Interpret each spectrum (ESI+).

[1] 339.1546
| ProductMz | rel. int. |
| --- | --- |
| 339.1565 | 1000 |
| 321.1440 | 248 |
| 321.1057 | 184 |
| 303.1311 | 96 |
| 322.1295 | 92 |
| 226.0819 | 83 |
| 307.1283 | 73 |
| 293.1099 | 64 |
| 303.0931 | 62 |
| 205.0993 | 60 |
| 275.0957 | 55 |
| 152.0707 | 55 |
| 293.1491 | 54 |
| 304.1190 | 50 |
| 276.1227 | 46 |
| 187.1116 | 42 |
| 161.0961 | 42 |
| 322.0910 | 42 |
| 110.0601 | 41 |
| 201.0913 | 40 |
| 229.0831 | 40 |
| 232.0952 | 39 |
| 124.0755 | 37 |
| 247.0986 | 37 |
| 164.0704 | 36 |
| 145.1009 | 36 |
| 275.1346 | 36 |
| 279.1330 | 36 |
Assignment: Fragments with one fitting formula: 152.0707 C8H10NO2+, 124.0755 C7H10NO+, 110.0601 C6H8NO+. Elutes at 2.6 min.

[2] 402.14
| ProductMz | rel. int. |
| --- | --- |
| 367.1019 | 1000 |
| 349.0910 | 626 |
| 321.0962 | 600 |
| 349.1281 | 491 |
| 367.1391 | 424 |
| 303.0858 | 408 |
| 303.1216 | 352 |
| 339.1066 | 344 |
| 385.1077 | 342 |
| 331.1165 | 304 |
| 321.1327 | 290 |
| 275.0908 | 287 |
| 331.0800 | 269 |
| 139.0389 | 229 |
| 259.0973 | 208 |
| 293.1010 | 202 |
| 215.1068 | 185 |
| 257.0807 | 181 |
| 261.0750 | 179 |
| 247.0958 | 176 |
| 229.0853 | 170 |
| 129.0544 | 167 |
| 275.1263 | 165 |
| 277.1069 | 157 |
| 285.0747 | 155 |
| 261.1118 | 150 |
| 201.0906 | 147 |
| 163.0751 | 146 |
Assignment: Fragments with one fitting formula: 139.0389 C7H7O3+, 129.0544 C6H9O3+. Elutes at 2.6 min.

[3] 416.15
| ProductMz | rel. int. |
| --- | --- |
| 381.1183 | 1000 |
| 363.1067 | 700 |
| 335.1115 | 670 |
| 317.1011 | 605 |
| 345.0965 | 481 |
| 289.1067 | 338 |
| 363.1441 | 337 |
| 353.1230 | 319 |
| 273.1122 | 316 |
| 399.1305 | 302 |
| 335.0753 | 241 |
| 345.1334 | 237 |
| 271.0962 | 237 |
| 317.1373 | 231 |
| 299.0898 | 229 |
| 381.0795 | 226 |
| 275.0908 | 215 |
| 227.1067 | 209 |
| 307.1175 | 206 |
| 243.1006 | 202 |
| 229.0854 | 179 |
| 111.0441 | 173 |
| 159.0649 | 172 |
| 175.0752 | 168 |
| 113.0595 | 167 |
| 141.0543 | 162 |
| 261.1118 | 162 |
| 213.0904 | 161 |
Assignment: Fragments with one fitting formula: 141.0543 C7H9O3+, 113.0595 C6H9O2+, 111.0441 C6H7O2+. Elutes at 2.6 min.

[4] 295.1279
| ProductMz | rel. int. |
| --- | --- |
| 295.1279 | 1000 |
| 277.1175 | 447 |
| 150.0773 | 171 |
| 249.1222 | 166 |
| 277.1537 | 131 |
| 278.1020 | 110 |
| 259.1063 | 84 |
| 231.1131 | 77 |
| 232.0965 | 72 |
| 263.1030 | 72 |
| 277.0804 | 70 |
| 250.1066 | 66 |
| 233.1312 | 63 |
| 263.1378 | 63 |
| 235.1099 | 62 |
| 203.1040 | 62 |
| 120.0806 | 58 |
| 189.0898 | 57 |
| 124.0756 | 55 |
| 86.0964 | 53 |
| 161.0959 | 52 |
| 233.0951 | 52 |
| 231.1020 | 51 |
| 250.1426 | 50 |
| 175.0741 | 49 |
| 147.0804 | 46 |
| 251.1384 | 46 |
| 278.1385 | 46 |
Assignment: Fragments with one fitting formula: 150.0773 C6H8N5+, 124.0756 C7H10NO+, 120.0806 C8H10N+, 86.0964 C5H12N+. Elutes at 2.6 min.

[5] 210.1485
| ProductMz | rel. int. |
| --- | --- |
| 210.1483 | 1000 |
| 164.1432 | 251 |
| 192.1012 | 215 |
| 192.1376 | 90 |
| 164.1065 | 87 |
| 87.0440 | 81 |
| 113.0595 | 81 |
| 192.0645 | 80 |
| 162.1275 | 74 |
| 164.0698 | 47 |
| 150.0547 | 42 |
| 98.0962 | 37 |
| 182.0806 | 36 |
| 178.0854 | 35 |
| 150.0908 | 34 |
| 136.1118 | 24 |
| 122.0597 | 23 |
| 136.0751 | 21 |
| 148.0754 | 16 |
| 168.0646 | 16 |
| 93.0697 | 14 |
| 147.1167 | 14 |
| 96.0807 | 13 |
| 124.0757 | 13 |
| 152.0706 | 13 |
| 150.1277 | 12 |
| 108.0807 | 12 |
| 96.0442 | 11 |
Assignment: Fragments with one fitting formula: 164.1432 C11H18N+, 162.1275 C11H16N+, 136.1118 C9H14N+, 122.0597 C7H8NO+, 113.0595 C6H9O2+, 98.0962 C6H12N+, 93.0697 C7H9+, 87.0440 C4H7O2+. Elutes at 2.6 min.

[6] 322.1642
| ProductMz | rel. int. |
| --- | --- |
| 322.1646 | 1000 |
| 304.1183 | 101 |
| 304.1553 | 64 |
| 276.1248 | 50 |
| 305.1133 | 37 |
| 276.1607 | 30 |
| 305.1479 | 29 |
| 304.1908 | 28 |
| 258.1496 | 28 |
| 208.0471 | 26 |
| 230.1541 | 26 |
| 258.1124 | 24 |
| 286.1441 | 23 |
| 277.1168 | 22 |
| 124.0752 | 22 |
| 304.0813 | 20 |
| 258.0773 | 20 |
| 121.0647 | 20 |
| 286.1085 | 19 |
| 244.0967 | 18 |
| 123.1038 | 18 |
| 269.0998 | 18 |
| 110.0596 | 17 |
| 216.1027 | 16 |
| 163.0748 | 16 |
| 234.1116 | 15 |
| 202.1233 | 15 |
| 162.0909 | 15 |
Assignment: Fragments with one fitting formula: 124.0752 C7H10NO+, 121.0647 C8H9O+, 110.0596 C6H8NO+. Elutes at 2.6 min.

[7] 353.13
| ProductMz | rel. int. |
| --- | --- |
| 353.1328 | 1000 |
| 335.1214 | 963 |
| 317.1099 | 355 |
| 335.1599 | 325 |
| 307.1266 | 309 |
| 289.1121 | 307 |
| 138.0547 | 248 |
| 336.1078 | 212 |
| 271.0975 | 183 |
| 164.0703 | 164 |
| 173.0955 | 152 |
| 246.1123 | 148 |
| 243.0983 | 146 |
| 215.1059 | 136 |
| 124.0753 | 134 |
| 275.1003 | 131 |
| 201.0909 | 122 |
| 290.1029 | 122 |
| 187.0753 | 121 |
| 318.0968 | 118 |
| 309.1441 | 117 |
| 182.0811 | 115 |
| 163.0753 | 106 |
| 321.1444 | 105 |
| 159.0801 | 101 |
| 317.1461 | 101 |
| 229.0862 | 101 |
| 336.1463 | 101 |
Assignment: Reads as metal adduct ion. Elutes at 2.6 min.

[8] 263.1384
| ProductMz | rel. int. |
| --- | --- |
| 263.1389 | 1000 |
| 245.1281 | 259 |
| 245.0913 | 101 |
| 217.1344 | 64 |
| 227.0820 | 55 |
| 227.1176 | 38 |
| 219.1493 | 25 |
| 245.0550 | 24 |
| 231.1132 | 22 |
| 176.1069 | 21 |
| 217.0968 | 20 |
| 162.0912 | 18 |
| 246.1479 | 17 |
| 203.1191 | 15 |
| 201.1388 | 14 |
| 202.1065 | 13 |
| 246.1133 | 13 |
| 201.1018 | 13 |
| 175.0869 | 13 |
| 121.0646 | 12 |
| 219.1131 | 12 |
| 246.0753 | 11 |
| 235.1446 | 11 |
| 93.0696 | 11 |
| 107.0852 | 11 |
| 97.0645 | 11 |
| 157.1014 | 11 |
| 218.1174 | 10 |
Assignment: Unassigned. Elutes at 2.6 min.

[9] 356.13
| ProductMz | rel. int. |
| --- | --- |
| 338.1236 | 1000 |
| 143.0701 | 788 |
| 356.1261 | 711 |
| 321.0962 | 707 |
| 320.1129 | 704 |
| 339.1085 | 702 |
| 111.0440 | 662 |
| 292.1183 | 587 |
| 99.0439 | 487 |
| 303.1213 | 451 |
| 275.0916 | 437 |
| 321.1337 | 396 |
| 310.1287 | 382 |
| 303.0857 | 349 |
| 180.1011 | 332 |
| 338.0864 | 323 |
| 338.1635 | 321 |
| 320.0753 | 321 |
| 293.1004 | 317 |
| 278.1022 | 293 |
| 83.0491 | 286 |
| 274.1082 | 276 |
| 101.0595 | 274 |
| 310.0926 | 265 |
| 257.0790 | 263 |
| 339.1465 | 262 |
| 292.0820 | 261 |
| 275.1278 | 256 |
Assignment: Fragments with one fitting formula: 143.0701 C7H11O3+, 111.0440 C6H7O2+, 101.0595 C5H9O2+, 99.0439 C5H7O2+, 83.0491 C5H7O+. Elutes at 2.7 min.

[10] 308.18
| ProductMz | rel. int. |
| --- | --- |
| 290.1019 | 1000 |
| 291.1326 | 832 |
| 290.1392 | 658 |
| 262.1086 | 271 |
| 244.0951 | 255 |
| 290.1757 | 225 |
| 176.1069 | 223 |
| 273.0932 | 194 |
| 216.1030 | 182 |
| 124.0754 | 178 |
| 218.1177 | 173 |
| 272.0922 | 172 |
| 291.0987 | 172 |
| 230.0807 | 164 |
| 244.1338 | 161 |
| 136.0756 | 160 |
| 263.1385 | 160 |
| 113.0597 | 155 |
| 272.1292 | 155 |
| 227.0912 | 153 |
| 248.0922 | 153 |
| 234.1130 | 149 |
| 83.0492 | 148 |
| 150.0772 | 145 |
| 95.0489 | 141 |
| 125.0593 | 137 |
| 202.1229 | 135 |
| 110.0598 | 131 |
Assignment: Fragments with one fitting formula: 136.0756 C8H10NO+, 124.0754 C7H10NO+, 113.0597 C6H9O2+, 110.0598 C6H8NO+, 95.0489 C6H7O+, 83.0492 C5H7O+. Commonly read as 136.0756 (tyrosine immonium), though other structures fit. Elutes at 2.7 min.

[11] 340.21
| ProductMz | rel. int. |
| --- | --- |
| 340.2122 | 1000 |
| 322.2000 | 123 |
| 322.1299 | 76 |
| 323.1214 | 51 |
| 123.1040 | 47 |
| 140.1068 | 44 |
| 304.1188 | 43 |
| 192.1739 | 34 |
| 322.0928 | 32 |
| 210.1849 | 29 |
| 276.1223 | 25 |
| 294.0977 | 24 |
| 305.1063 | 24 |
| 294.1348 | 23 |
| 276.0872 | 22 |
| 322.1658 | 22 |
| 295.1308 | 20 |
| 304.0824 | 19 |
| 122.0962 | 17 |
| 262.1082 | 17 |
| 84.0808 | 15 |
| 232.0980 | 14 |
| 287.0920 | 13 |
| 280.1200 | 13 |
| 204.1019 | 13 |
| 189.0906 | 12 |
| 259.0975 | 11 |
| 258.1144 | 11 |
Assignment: Fragments with one fitting formula: 140.1068 C8H14NO+, 122.0962 C8H12N+, 84.0808 C5H10N+. Elutes at 2.7 min.

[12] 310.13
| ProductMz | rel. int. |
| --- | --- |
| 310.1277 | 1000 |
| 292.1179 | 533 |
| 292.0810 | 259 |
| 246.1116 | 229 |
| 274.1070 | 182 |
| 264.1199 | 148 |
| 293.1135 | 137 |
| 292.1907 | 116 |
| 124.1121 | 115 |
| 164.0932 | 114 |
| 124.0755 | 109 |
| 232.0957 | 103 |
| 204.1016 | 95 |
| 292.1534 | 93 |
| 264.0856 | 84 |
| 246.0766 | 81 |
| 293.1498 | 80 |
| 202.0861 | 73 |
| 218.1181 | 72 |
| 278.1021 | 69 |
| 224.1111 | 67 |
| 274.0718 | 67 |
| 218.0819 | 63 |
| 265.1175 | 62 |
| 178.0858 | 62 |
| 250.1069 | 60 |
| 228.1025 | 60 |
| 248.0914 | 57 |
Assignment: Fragments with one fitting formula: 164.0932 C7H10N5+, 124.1121 C8H14N+, 124.0755 C7H10NO+. Elutes at 2.7 min.

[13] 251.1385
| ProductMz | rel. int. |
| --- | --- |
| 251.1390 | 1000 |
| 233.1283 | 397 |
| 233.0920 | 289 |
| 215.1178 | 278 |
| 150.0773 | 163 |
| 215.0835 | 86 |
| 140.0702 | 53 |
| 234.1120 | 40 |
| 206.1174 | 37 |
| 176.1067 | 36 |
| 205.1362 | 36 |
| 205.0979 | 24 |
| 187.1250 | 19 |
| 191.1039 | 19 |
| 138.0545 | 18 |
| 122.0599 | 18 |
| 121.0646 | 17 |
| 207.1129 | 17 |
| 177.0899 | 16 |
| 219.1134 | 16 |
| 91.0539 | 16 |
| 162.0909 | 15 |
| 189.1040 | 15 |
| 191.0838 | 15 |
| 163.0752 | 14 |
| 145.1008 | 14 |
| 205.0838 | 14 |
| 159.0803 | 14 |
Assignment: Fragments with one fitting formula: 140.0702 C7H10NO2+. Elutes at 2.7 min.

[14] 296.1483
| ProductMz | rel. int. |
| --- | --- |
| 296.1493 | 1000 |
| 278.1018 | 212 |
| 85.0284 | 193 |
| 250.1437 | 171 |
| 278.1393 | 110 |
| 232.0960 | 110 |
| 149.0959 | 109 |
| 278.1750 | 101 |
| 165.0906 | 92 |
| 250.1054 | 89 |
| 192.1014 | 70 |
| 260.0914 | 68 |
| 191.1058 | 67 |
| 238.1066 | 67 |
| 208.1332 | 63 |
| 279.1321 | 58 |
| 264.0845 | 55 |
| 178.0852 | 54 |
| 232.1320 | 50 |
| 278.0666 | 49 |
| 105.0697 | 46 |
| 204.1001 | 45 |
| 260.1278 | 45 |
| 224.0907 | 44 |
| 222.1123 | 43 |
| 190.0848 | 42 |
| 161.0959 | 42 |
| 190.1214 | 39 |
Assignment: Fragments with one fitting formula: 149.0959 C10H13O+, 105.0697 C8H9+, 85.0284 C4H5O2+. Elutes at 2.7 min.

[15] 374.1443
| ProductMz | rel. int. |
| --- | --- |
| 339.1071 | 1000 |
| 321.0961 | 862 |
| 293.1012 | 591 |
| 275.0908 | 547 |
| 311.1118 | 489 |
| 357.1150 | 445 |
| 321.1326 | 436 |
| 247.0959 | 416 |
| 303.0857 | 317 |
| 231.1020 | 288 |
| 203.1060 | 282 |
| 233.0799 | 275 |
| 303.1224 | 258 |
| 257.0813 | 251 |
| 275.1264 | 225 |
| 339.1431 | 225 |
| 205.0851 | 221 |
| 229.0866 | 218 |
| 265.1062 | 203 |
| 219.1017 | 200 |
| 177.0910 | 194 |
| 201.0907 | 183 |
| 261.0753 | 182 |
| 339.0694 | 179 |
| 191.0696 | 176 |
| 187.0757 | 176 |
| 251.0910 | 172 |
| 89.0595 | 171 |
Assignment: Fragments with one fitting formula: 89.0595 C4H9O2+. Commonly read as 89.0595 (polyethylene glycol unit), though other structures fit. Elutes at 2.7 min.
